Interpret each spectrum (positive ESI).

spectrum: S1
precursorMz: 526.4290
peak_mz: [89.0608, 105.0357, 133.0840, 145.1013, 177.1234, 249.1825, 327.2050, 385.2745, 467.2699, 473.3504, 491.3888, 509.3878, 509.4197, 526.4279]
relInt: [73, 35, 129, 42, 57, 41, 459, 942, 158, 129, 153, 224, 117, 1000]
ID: Composition C27H60NO8+; not identified further. This scan alone may not settle the call. Retention time: 72 s.

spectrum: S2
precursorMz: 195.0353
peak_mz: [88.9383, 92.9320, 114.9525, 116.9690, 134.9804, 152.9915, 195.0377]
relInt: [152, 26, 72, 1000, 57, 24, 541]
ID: Reads as inorganic or metal-containing ion. Confidence 0.80. Retention time: 73 s.

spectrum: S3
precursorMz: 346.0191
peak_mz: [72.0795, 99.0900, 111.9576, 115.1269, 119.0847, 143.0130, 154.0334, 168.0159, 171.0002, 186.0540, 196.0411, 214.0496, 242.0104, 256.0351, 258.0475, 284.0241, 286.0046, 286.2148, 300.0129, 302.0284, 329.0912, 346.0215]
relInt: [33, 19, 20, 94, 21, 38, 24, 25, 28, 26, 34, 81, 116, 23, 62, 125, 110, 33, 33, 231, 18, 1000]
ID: Losses from the precursor: CO2 to 302.0284, CH2O2 to 300.0129. Retention time: 74 s.

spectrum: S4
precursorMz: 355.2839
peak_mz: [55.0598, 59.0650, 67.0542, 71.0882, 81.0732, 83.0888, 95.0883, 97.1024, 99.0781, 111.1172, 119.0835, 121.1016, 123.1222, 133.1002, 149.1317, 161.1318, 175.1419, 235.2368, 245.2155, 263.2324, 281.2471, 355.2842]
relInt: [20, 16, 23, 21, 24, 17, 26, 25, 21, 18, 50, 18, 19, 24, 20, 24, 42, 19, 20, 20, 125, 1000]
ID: C21H39O4+; most likely C21H38O4 as [M+H]+. No structure assigned. Retention time: 74 s.

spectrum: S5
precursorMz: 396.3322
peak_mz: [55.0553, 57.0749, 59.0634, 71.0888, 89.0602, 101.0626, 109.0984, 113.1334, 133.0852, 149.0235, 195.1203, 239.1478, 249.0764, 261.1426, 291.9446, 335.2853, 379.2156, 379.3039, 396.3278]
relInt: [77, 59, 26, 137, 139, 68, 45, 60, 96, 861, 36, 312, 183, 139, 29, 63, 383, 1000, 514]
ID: C20H46NO6+; most likely C20H42O6 as [M+NH4]+. No structure assigned. Retention time: 74 s.

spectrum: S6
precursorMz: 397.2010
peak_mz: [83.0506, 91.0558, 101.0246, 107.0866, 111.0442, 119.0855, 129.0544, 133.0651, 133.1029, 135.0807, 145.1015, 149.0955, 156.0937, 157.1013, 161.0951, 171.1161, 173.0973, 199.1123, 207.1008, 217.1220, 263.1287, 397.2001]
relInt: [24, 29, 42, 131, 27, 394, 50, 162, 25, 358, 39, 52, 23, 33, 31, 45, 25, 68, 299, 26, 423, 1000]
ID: Ion formula probably C24H29O5+. Confidence 0.58. Retention time: 74 s.
Peaks: 107.0866 C8H11+; 111.0442 C6H7O2+; 119.0855 C9H11+; 129.0544 C6H9O3+; 133.0651 C9H9O+; 135.0807 C9H11O+; 145.1015 C11H13+; 149.0955 C10H13O+; 157.1013 C12H13+; 171.1161 C13H15+; 173.0973 C12H13O+; 199.1123 C14H15O+ (C10H14O4 lost); 207.1008 C12H15O3+ (C12H14O2 lost); 217.1220 C14H17O2+ (C10H12O3 lost); 263.1287 C15H19O4+ (C9H10O lost); 397.2001 C24H29O5+ (precursor)
Chance of each structure for C24H30O6 [M+H-H2O]+: 0.10 Dimethyldibenzylidene sorbitol, Cc1ccc(C2OC3COC(c4ccc(C)c(C)c4)OC3C(C(O)CO)O2)cc1C; 0.03 Cc1cc(C)cc(C2OC3COC(c4cc(C)cc(C)c4)OC3C(C(O)CO)O2)c1; 0.87 other

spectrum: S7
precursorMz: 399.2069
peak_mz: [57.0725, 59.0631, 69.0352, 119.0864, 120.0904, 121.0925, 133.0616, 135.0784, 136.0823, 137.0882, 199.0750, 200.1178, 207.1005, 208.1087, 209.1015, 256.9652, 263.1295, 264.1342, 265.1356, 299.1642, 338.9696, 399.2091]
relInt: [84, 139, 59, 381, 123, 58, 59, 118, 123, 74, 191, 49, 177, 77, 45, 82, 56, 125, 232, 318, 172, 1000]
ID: Small ions: 119.0864 C9H11+. Retention time: 74 s.

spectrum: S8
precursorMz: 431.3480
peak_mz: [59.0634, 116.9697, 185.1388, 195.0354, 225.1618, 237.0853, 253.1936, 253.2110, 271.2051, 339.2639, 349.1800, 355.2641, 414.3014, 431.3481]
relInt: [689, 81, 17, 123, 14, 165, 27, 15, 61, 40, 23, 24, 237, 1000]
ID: Composition C23H47N2O5+; not identified further. Another ion of the same compound would help confirm this. Retention time: 74 s.

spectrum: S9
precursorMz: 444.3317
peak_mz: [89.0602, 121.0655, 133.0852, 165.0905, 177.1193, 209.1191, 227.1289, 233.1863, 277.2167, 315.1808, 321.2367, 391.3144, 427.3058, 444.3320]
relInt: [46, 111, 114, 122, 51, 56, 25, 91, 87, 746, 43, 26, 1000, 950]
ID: [M+NH4]+ of C24H42O6, probably CC(C)(C)CC(C)(C)c1ccc(OCCOCCOCCOCCOCCO)cc1. Likely class: Benzene and substituted derivatives. Confidence 0.77. Retention time: 75 s.
Peaks: 121.0655 C8H9O+; 165.0905 C10H13O2+; 315.1808 C16H27O6+ from *c1ccc(OCCOCCOCCOCCOCCO)cc1; 427.3058 C24H43O6+ (NH3 lost); 444.3320 C24H46NO6+ (precursor)
Chance of each structure for C24H42O6 [M+NH4]+: 0.77 CC(C)(C)CC(C)(C)c1ccc(OCCOCCOCCOCCOCCO)cc1; 0.23 other

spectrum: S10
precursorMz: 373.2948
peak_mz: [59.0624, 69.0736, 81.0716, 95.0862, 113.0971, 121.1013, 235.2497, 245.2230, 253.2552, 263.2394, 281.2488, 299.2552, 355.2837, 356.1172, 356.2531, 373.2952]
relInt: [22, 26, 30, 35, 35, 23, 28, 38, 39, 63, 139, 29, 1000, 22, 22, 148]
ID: Tentatively the lipid MG 18:1;O (C21H40O5, [M+H]+). Confidence 0.50. Retention time: 76 s.
Peaks: 281.2488 C18H33O2+ (C3H8O3 lost); 355.2837 C21H39O4+ (H2O lost); 373.2952 C21H41O5+ (precursor)

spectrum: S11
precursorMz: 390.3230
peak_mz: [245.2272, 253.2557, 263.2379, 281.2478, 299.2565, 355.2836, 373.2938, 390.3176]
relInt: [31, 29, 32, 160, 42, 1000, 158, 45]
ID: C21H44NO5+; most likely C21H40O5 as [M+NH4]+. No structure assigned. Confidence 0.99. Retention time: 76 s.
Peaks: 281.2478 C18H33O2+ (C3H11NO3 lost); 299.2565 C18H35O3+ (C3H9NO2 lost); 355.2836 C21H39O4+ (H2O + NH3 lost); 373.2938 C21H41O5+ (NH3 lost); 390.3176 C21H44NO5+ (precursor)

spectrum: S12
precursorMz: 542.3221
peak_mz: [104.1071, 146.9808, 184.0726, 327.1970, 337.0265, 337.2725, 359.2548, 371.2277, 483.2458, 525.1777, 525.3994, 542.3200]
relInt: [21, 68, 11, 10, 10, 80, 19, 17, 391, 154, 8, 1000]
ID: C26H50NNaO7P+; most likely C26H50NO7P as [M+Na]+. No structure assigned. Confidence 0.92. Retention time: 77 s.
Peaks: 104.1071 C5H14NO+; 146.9808 C2H5NaO4P+; 359.2548 C21H36NaO3+ (C5H14NO4P lost); 483.2458 C23H41NaO7P+ (C3H9N lost); 542.3200 C26H50NNaO7P+ (precursor)

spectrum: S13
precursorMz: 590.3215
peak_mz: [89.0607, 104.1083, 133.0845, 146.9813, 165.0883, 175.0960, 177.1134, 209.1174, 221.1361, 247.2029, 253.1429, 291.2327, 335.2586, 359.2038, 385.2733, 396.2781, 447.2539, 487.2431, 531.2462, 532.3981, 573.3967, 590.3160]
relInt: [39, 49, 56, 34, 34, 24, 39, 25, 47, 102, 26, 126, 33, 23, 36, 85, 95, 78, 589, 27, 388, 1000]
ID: Tentatively the lipid LPC 22:6 (C30H50NO7P, [M+Na]+). This scan alone may not settle the call. Confidence 0.69. Retention time: 80 s.
Peaks: 146.9813 C2H5NaO4P+; 165.0883 C8H14NaO2+; 175.0960 C8H15O4+; 209.1174 C12H17O3+; 247.2029 C15H28NaO+; 291.2327 C19H31O2+; 335.2586 C21H35O3+; 487.2431 C25H39NNaO5P+•; 531.2462 C27H41NaO7P+ (C3H9N lost); 590.3160 C30H50NNaO7P+ (precursor)

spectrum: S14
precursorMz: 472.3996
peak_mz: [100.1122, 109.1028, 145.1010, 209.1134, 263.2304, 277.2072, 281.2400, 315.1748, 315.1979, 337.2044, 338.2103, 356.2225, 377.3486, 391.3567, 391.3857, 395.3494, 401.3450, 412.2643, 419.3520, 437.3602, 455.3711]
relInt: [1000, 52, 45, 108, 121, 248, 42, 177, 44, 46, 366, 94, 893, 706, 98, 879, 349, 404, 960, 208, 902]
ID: Candidate ion formulas, none certain: C27H54NO5+ 0.81. Under C27H54NO5+: assigned ions: 455.3711 C27H51O5+, 437.3602 C27H49O4+, 419.3520 C27H47O3+, 391.3567 C26H47O2+, 145.1010 C11H13+. Retention time: 81 s.

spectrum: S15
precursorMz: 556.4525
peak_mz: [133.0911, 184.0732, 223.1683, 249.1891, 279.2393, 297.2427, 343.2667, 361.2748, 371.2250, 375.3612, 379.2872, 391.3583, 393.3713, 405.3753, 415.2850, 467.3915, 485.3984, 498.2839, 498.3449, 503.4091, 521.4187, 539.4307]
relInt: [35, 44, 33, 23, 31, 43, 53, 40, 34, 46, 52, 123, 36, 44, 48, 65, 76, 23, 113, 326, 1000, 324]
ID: Ion formula probably C32H62NO6+. Confidence 0.59. Retention time: 90 s.
Peaks: 297.2427 C18H33O3+; 375.3612 C26H47O+ (C6H15NO5 lost); 391.3583 C26H47O2+ (C6H15NO4 lost); 405.3753 C27H49O2+ (C5H13NO4 lost); 467.3915 C32H51O2+ (H11NO4 lost); 485.3984 C32H53O3+ (H9NO3 lost); 503.4091 C32H55O4+ (2 H2O + NH3 lost); 521.4187 C32H57O5+ (H2O + NH3 lost); 539.4307 C32H59O6+ (NH3 lost)
Chance of each structure for C32H58O6 [M+NH4]+: 0.34 13,20-dioxodotriacontanedioic acid, O=C(O)CCCCCCCCCCCC(=O)CCCCCCC(=O)CCCCCCCCCCCC(=O)O; 0.66 other

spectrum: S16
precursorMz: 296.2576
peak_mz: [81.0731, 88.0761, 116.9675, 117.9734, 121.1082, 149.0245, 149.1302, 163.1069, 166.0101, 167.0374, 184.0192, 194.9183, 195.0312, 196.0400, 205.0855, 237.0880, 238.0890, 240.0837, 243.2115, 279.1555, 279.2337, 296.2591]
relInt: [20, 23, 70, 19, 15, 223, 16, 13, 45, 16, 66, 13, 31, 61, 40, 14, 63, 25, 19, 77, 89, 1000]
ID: Ion formula probably C18H34NO2+. Retention time: 94 s.

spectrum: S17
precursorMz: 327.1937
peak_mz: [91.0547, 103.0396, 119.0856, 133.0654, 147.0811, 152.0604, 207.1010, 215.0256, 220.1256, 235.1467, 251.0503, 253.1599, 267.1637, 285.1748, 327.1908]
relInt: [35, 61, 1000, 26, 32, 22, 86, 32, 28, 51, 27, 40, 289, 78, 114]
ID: Ion formula probably C21H27O3+. Confidence 0.68. Retention time: 94 s.
Peaks: 103.0396 C4H7O3+; 119.0856 C9H11+; 207.1010 C12H15O3+ (C9H12 lost); 253.1599 C18H21O+ (C3H6O2 lost)

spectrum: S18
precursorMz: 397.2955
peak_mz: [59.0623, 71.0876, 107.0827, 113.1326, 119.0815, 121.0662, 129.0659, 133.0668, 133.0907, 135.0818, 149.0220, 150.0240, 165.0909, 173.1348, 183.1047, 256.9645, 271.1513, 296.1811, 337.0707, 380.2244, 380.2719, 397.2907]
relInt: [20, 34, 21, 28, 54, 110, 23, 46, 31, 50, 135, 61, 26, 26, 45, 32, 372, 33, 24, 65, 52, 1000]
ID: Small ions: 129.0659 C5H9N2O2+, 119.0815 C4H11N2O2+, 113.1326 C8H17+. Retention time: 96 s.

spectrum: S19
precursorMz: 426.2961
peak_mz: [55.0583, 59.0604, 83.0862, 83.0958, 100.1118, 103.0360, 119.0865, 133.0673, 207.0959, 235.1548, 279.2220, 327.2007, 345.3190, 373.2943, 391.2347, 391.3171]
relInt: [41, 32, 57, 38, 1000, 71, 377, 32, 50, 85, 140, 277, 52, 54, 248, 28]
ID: Small ions: 119.0865 C9H11+, 100.1118 C6H14N+, 83.0862 C6H11+. Retention time: 97 s.

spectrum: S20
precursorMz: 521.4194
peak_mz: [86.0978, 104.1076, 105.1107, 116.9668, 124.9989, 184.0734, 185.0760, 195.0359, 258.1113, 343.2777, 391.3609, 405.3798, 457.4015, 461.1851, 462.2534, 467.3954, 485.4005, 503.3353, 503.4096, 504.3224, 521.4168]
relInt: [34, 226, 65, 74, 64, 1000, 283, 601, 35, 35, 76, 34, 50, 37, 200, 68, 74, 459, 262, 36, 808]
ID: Losses from the precursor: H2O to 503.4096. Small ions: 104.1076 C5H14NO+. Often a marker: 104.1076 (choline); isomers are possible. Retention time: 97 s.

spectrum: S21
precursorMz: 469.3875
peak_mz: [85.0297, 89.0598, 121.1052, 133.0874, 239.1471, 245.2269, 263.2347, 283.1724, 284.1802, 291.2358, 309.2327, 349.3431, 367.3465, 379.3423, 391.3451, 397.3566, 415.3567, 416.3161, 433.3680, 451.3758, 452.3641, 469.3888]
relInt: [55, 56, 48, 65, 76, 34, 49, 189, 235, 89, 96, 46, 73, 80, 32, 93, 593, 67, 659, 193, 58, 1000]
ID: C28H53O5+; most likely C28H52O5 as [M+H]+. No structure assigned. This scan alone may not settle the call. Confidence 0.71. Retention time: 99 s.
Peaks: 245.2269 C18H29+; 415.3567 C28H47O2+ (3 H2O lost); 433.3680 C28H49O3+ (2 H2O lost); 451.3758 C28H51O4+ (H2O lost); 469.3888 C28H53O5+ (precursor)

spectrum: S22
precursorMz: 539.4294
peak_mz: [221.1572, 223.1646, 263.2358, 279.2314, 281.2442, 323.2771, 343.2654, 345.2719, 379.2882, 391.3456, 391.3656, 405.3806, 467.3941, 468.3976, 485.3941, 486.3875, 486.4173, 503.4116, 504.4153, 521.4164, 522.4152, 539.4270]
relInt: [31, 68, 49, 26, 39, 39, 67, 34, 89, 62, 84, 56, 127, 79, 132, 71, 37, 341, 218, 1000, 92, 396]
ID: Ion formula probably C32H59O6+. This scan alone may not settle the call. Retention time: 100 s.

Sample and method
Species: Homo sapiens
Method: positive mode QTOF
Clinical group: healthy control
Material: fasted plasma
Dataset: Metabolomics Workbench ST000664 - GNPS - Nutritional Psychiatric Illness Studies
